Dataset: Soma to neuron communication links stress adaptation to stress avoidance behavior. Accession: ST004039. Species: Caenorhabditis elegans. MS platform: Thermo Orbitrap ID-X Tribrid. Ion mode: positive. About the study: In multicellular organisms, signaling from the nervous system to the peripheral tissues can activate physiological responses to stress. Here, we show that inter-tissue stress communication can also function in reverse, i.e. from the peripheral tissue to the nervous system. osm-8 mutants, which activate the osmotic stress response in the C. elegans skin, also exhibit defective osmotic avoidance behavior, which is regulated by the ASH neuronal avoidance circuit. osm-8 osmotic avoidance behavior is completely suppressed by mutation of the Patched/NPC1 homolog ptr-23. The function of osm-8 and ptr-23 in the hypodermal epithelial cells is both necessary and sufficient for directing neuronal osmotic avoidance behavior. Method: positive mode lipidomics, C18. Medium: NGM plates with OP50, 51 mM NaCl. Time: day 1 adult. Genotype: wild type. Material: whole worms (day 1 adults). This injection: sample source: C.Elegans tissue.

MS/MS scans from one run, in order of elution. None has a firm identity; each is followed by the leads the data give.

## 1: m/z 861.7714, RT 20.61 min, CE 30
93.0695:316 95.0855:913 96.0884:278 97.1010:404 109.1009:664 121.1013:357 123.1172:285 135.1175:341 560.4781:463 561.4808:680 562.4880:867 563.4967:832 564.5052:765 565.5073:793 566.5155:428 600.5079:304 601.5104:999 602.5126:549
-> Ion formula probably C54H102NO6+. The selected precursor is its M+1 isotope peak.

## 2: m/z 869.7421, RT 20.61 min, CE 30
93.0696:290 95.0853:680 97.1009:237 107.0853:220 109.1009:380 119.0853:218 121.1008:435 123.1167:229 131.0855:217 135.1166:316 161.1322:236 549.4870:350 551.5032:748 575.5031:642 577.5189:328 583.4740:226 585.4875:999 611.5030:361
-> Ion formula probably C55H98NO6+.

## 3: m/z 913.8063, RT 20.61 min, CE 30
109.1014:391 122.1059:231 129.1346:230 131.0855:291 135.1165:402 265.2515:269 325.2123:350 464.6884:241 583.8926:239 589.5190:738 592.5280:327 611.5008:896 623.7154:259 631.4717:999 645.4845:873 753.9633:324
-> Ion formula probably C58H106NO6+. The selected precursor is its M+1 isotope peak.

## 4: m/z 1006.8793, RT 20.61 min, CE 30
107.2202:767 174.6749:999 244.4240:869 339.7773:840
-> Ion formula probably C65H116NO6+. This scan alone may not settle the call. Much of the strong signal is not assigned to this ion.

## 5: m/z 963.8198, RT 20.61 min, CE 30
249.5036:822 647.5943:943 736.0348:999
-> Ion formula probably C62H108NO6+. The selected precursor is its M+1 isotope peak.

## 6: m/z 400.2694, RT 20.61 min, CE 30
88.1120:999[C5H14N+] 102.1277:675[C6H16N+] 196.1263:370 303.3580:271
-> Ion formula probably C21H38NO6+. This scan alone may not settle the call.

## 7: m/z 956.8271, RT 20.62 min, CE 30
102.1275:999[C6H16N+] 103.1312:219 617.5543:125
-> Ion formula probably C60H110NO7+. This ion alone may not settle the call. The spectrum may be mixed.

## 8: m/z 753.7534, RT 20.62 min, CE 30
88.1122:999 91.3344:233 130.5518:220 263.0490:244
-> Ion formula probably C48H98NO4+. The selected precursor is its M+1 isotope peak.
